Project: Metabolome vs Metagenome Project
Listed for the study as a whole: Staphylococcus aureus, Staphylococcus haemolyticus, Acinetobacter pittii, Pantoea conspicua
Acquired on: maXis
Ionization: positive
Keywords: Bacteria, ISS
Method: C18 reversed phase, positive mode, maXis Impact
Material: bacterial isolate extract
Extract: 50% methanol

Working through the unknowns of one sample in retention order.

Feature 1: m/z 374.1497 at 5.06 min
strong (>30%): 181.0763 [C12H9N2+ (loss of C10H11NO3)] 199.0868 [C12H11N2O+ (loss of C10H9NO2)]
medium (5-30%): 154.0646 [C11H8N+] 200.0902 209.0720 210.0721 227.0829 247.9323 328.1348
weak (<5%): 228.0846
ID: Ion C22H20N3O3+, likely [M+H]+ of C22H19N3O3; structure open.
Possible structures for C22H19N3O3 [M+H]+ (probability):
Cc1nc(C(=O)NC(Cc2ccccc2)C(=O)O)cc2c1[nH]c1ccccc12, p=0.21
something else, p=0.79

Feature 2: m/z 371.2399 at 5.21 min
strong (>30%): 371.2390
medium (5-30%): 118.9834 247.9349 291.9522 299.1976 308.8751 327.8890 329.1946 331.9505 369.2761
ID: Ion formula probably C18H36NaO6+.

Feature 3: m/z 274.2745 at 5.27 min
strong (>30%): 274.2743 [C16H36NO2+ (precursor)]
medium (5-30%): 106.0857 [C4H12NO2+ (loss of C12H24)] 230.2484 [C14H32NO+ (loss of C2H4O)] 256.2631 [C16H34NO+ (loss of H2O)] 257.2664
weak (<5%): 88.0755 [C4H10NO+ (loss of C12H26O)] 102.0882 212.2385 237.9277 252.9324
ID: The ion is C16H36NO2+.
Possible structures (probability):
Palmitic acid, CCCCCCCCCCCCCCCC(=O)O as [M+NH4]+, p=0.30
Lauryldiethanolamine, CCCCCCCCCCCCN(CCO)CCO as [M+H]+, p=0.17
Methyl pentadecanoate, CCCCCCCCCCCCCCC(=O)OC as [M+NH4]+, p=0.04
something else, p=0.49

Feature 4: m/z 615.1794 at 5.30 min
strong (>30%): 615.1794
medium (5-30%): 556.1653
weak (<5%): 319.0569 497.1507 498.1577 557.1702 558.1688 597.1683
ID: Formula candidates: C27H32N2NaO13+, score 0.44; C33H31N2O8S+, score 0.22.

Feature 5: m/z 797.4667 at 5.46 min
strong (>30%): 141.0183 [C6H5O4+] 189.1638 [C14H21+] 203.1796 [C15H23+] 423.3639 [C30H47O+] 424.3657 441.3728 [C30H49O2+] 442.3768
medium (5-30%): 215.1803 [C16H23+] 217.1960 [C16H25+] 221.1913
ID: Tentatively Soyasaponin III, CC1(C)CC(O)C2(C)CCC3(C)C(=CCC4C5(C)CCC(OC6OC(C(=O)O)C(O)C(O)C6OC6OC(CO)C(O)C(O)C6O)C(C)(CO)C5CCC43C)C2C1 or a related isomer (C42H68O14, [M+H]+). Class: Prenol lipids.
Possible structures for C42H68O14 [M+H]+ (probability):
Soyasaponin III, CC1(C)CC(O)C2(C)CCC3(C)C(=CCC4C5(C)CCC(OC6OC(C(=O)O)C(O)C(O)C6OC6OC(CO)C(O)C(O)C6O)C(C)(CO)C5CCC43C)C2C1, p=0.67
CC1(C)CC2C3=CCC4C5(C)CCC(OC6OC(C(=O)O)C(O)C(O)C6OC6OC(CO)C(O)C(O)C6O)C(C)(CO)C5CCC4(C)C3(C)CCC2(C)CC1O, p=0.07
something else, p=0.26

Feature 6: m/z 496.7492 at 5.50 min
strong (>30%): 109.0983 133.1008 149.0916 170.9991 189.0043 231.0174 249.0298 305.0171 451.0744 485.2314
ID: Low-mass fragments fit 149.0916 C5H13N2O3+, 133.1008 C10H13+.

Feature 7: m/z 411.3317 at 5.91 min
strong (>30%): 158.0924 [C6H12N3O2+] 175.1197 411.3325 [C22H43N4O3+ (precursor)]
medium (5-30%): 112.0858 [C5H10N3+] 114.1021 [C5H12N3+] 116.0695 [C5H10NO2+] 130.0965 [C5H12N3O+] 352.2847 [C21H38NO3+ (loss of CH5N3)] 353.2858 394.3079 [C22H40N3O3+ (loss of NH3)]
ID: Tentatively the lipid FA 16:1 amide of arginine (C22H42N4O3, [M+H]+).

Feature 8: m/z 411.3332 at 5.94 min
strong (>30%): 116.0702 [C5H10NO2+] 158.0926 [C6H12N3O2+] 175.1193 [C6H15N4O2+] 411.3326 [C22H43N4O3+ (precursor)]
medium (5-30%): 112.0869 [C5H10N3+] 115.0862 [C5H11N2O+] 130.0976 [C5H12N3O+] 352.2843 [C21H38NO3+ (loss of CH5N3)] 394.3065 [C22H40N3O3+ (loss of NH3)] 395.3081
ID: Tentatively the lipid FA 16:1 amide of arginine (C22H42N4O3, [M+H]+).

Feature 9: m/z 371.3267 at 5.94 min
strong (>30%): 84.0806 129.1021 130.0861 147.1122 226.2182 371.3292
medium (5-30%): 109.1001 131.0711 131.0919 268.2221
ID: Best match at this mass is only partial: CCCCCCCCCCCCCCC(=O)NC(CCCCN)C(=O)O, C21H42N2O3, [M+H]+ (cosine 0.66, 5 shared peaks). Formula candidates: C21H43N2O3+, score 0.28. Low-mass fragments fit 147.1122 C6H15N2O2+, 109.1001 C8H13+, 84.0806 C5H10N+. Commonly read as 84.0806 (lysine or pipecolate immonium), though other structures fit.

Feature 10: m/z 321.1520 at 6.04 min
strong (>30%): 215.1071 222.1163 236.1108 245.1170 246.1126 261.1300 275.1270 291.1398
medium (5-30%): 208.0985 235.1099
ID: Losses from the precursor: CH2O to 291.1398, C2H4O2 to 261.1300.

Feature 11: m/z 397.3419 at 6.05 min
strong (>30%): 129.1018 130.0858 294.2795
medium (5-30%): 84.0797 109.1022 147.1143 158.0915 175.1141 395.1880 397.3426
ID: The ion is C23H45N2O3+. Much of the strong signal is not assigned to this ion.

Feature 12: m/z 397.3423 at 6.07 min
strong (>30%): 84.0801 [C5H10N+] 129.1019 [C6H13N2O+] 130.0864 [C6H12NO2+] 147.1135 [C6H15N2O2+] 397.3427 [C23H45N2O3+ (precursor)]
medium (5-30%): 121.0998 131.0881 135.1180 246.1196 379.3140
ID: Ion C23H45N2O3+, likely [M+H]+ of C23H44N2O3; structure open. Class: Carboxylic acids and derivatives.

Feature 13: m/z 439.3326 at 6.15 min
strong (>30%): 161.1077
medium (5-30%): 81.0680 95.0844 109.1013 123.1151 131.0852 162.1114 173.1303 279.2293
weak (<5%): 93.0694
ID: Low-mass fragments fit 131.0852 C10H11+, 109.1013 C8H13+.

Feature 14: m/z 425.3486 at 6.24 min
strong (>30%): 158.0918 [C6H12N3O2+] 175.1197 425.3479 [C23H45N4O3+ (precursor)]
medium (5-30%): 112.0877 116.0705 [C5H10NO2+] 121.1005 [C9H13+] 128.0706 [C6H10NO2+] 268.2613 366.2993 [C22H40NO3+ (loss of CH5N3)] 408.3200 [C23H42N3O3+ (loss of NH3)]
ID: Likely the lipid FA 17:1 amide of arginine (C23H44N4O3, [M+H]+).

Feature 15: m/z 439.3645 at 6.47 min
strong (>30%): 158.0927 [C6H12N3O2+] 175.1195 [C6H15N4O2+] 439.3641 [C24H47N4O3+ (precursor)]
medium (5-30%): 112.0865 [C5H10N3+] 115.0866 [C5H11N2O+] 116.0709 [C5H10NO2+] 130.0972 [C5H12N3O+] 380.3155 [C23H42NO3+ (loss of CH5N3)] 381.3188 422.3376 [C24H44N3O3+ (loss of NH3)]
ID: Tentatively the lipid FA 18:1 amide of arginine (C24H46N4O3, [M+H]+).

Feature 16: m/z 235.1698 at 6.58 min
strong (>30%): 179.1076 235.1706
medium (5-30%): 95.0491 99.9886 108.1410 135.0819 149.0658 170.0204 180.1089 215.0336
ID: Losses from the precursor: C4H8 to 179.1076.

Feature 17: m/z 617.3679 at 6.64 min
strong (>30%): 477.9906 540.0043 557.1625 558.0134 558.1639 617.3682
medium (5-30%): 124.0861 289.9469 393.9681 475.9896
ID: Low-mass fragments fit 124.0861 C6H10N3+.

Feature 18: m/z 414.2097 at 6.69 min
strong (>30%): 164.0169 [C8H6NOS+]
medium (5-30%): 165.0192 166.0098 177.1268 [C12H17O+] 203.0416 204.0458 218.0633 [C12H12NOS+ (loss of C12H20O2)] 220.0811 232.0768 396.2003 [C24H30NO2S+ (loss of H2O)]
ID: Ion formula probably C24H32NO3S+.

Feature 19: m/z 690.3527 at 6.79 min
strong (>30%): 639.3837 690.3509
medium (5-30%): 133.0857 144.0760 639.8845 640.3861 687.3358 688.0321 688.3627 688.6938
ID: Low-mass fragments fit 144.0760 C5H10N3O2+.

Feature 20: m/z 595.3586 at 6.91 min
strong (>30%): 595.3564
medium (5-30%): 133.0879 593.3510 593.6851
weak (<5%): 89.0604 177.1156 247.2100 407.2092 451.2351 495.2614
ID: Low-mass fragments fit 89.0604 C4H9O2+. Commonly read as 89.0604 (polyethylene glycol unit), though other structures fit.

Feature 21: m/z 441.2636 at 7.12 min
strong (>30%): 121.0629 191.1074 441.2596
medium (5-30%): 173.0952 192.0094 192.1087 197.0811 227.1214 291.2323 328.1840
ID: Ion formula probably C27H37O5+. A better scan would help confirm this. Much of the strong signal is not assigned to this ion.

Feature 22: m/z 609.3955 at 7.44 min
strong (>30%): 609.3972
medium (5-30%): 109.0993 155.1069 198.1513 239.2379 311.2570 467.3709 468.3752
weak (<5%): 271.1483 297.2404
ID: Low-mass fragments fit 155.1069 C9H15O2+.

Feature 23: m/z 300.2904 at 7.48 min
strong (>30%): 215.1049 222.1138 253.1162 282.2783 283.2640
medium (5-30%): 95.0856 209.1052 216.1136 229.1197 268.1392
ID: The ion is C18H38NO2+. Much of the strong signal is not assigned to this ion.

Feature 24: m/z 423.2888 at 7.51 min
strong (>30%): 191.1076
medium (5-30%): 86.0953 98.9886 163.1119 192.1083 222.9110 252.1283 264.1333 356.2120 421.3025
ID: Low-mass fragments fit 163.1119 C11H15O+, 86.0953 C5H12N+.

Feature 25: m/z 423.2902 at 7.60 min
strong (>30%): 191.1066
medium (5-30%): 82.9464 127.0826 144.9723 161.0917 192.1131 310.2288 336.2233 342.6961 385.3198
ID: Ion formula probably C28H39O3+. A better scan would help confirm this. Much of the strong signal is not assigned to this ion.

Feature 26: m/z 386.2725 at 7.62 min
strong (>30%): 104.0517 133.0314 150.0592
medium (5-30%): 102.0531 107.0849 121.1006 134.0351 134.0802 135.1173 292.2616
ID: The ion is C21H40NO3S+.

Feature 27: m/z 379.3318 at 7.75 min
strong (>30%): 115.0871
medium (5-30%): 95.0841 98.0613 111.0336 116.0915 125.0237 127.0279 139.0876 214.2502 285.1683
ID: Ion formula probably C23H43N2O2+.

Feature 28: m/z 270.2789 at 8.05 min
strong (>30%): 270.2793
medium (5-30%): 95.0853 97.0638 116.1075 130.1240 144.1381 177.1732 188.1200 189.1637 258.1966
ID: Ion formula probably C17H36NO+.

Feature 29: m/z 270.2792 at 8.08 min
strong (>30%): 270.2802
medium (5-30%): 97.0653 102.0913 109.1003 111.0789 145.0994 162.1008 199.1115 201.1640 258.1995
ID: Ion formula probably C17H36NO+.

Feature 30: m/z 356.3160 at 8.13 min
strong (>30%): 95.0854 [C7H11+] 118.0851 [C5H12NO2+]
medium (5-30%): 79.0535 [C6H7+] 83.0867 96.0890 99.0659 109.1057 111.0421 139.1299 313.2991
ID: Tentatively N-Palmitoyl valine, CCCCCCCCCCCCCCCC(=O)NC(C(=O)O)C(C)C or a related isomer (C21H41NO3, [M+H]+). Class: Carboxylic acids and derivatives.
Possible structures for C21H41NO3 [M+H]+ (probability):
N-Palmitoyl valine, CCCCCCCCCCCCCCCC(=O)NC(C(=O)O)C(C)C, p=0.20
something else, p=0.80

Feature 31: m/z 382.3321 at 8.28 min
strong (>30%): 118.0861 [C5H12NO2+]
medium (5-30%): 93.0689 [C7H9+] 95.0848 [C7H11+] 97.0991 107.0849 [C8H11+] 121.1023 132.1020 [C6H14NO2+] 135.1169 [C10H15+] 149.1315 [C11H17+] 336.3276 [C22H42NO+ (loss of CH2O2)]
ID: The ion is C23H44NO3+. A better scan would help confirm this.

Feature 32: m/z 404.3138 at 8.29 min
strong (>30%): 120.0808 [C8H10N+] 404.3138 [C23H43NNaO3+ (precursor)]
medium (5-30%): 103.0520 121.0818 149.0592 [C9H9O2+] 150.0571 151.0791 166.0849 [C9H12NO2+] 167.0927 189.1302
ID: Ion C23H43NNaO3+, likely [M+Na]+ of C23H43NO3; structure open. This ion alone may not settle the call.

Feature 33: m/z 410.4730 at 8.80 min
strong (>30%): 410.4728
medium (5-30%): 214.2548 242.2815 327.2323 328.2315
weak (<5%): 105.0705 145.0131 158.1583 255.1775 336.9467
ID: Ion formula probably C28H60N+. A better scan would help confirm this.

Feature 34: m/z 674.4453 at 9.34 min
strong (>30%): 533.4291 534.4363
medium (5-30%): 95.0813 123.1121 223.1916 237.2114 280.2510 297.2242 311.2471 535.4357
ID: Unknown.
